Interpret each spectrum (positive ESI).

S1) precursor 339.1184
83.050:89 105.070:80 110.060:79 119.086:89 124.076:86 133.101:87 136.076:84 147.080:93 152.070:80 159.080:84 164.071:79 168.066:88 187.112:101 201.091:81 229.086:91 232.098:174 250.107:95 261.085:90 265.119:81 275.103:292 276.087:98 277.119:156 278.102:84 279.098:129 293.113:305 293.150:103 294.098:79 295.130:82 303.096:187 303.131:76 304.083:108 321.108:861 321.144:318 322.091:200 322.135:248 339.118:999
Likely formula C15H18N2O7 ([M+H]+, ion C15H19N2O7+). Eluted at 1.7 min.

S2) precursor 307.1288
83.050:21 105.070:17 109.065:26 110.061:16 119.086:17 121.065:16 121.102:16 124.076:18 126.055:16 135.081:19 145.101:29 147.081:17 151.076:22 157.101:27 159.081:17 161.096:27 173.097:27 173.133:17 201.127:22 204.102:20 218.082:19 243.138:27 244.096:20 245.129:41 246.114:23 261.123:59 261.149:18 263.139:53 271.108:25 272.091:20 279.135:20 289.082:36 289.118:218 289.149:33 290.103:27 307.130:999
Ion formula C15H19N2O5+; adduct and structure open. Eluted at 1.6 min.
Assigned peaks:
  83.050: C5H7O+
  105.070: C8H9+
  109.065: C7H9O+
  110.061: C6H8NO+
  119.086: C9H11+
  121.065: C8H9O+
  121.102: C9H13+
  124.076: C7H10NO+
  126.055: C6H8NO2+
  135.081: C9H11O+
  147.081: C10H11O+
  151.076: C9H11O2+
  157.101: C12H13+
  159.081: C11H11O+
  161.096: C11H13O+
  173.097: C12H13O+
  173.133: C13H17+
  204.102: C12H14NO2+
  218.082: C12H12NO3+
  245.129: C14H17N2O2+
  246.114: C14H16NO3+
  261.123: C14H17N2O3+
  263.139: C14H19N2O3+
  271.108: C15H15N2O3+
  279.135: C14H19N2O4+
  290.103: C15H16NO5+
  307.130: C15H19N2O5+ precursor

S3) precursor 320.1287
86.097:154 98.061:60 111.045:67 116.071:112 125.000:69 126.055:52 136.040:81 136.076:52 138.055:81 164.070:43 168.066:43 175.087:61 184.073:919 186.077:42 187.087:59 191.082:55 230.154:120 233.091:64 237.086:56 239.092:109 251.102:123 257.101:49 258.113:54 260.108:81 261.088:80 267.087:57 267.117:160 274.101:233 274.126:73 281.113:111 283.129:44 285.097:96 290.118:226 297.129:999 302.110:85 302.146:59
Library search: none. No formula scored well. Fragments with one fitting formula: 138.055 C7H8NO2+, 136.076 C8H10NO+, 126.055 C6H8NO2+, 116.071 C5H10NO2+, 111.045 C6H7O2+, 98.061 C5H8NO+, 86.097 C5H12N+. Eluted at 1.6 min.

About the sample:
Source given for the study: environmental samples
Instrument: Q Exactive
Preparation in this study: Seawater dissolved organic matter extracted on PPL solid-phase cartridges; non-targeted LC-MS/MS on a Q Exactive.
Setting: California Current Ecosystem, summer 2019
Extract: PPL solid-phase extraction
Material: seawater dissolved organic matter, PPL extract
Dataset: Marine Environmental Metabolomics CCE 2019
